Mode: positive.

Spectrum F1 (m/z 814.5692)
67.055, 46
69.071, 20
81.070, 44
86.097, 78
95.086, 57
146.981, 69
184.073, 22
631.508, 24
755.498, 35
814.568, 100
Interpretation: Likely the lipid PC O-38:6 (C46H82NO7P, [M+Na]+). This ion alone may not settle the call. tR 590 s.

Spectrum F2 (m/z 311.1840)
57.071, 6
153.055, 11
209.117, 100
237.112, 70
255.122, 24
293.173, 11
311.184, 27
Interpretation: Fragment formulas: 255.122 C13H19O5+, 237.112 C13H17O4+, 209.117 C12H17O3+. Ion C17H27O5+, likely [M+H]+ of C17H26O5; structure open. tR 591 s.

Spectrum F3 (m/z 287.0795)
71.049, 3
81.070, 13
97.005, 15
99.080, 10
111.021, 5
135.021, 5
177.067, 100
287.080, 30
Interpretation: Main product ions: 177.067 C7H14O3P+, 135.021 C4H8O3P+, 111.021 C2H8O3P+, 99.080 C6H11O+, 97.005 CH6O3P+, 81.070 C6H9+. Tentatively CCC1(COP(C)(=O)OC)COP(C)(=O)OC1 or a related isomer (C9H20O6P2, [M+H]+). Likely class: Organooxygen compounds. tR 599 s.
Candidates for C9H20O6P2 [M+H]+, with the chance of each: 48% CCC1(COP(C)(=O)OC)COP(C)(=O)OC1; 52% not listed

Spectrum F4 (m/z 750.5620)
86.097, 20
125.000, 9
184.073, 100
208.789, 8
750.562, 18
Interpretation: Assigned ions: 184.073 C5H15NO4P+, 125.000 C2H6O4P+, 86.097 C5H12N+. Composition C40H81NO9P+; not identified further. Likely class: Glycerophospholipids. tR 598 s.

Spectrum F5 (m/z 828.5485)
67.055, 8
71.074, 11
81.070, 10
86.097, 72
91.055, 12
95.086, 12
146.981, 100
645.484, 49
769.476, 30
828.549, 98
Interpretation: Fragment formulas: 769.476 C43H71NaO8P+, 146.981 C2H5NaO4P+, 95.086 C7H11+, 91.055 C7H7+, 86.097 C5H12N+, 81.070 C6H9+. Ion C46H80NNaO8P+, likely [M+Na]+ of C46H80NO8P; structure open. Likely class: Glycerophospholipids. tR 575 s.

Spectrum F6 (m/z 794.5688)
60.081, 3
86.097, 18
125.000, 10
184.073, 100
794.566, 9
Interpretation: Tentative composition C45H81NO8P+. tR 578 s.

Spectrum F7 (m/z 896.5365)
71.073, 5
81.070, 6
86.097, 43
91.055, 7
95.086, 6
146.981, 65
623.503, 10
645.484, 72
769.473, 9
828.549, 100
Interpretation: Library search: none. No confident formula. Small ions: 91.055 C7H7+, 86.097 C5H12N+, 81.070 C6H9+. Commonly read as 86.097 (leucine or isoleucine immonium), though other structures fit. tR 588 s.

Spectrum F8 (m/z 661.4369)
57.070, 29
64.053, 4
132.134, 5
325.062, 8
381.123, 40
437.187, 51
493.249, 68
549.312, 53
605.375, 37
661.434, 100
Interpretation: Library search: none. Ranked ion formulas (unconfirmed): C31H65O14+ (score 0.22, explains 87%). Precursor loses C4H8 to 605.375. Small ions: 57.070 C4H9+. tR 596 s.

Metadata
Sample origin: Homo sapiens
Mass spectrometer: Q-Exactive HF
Study: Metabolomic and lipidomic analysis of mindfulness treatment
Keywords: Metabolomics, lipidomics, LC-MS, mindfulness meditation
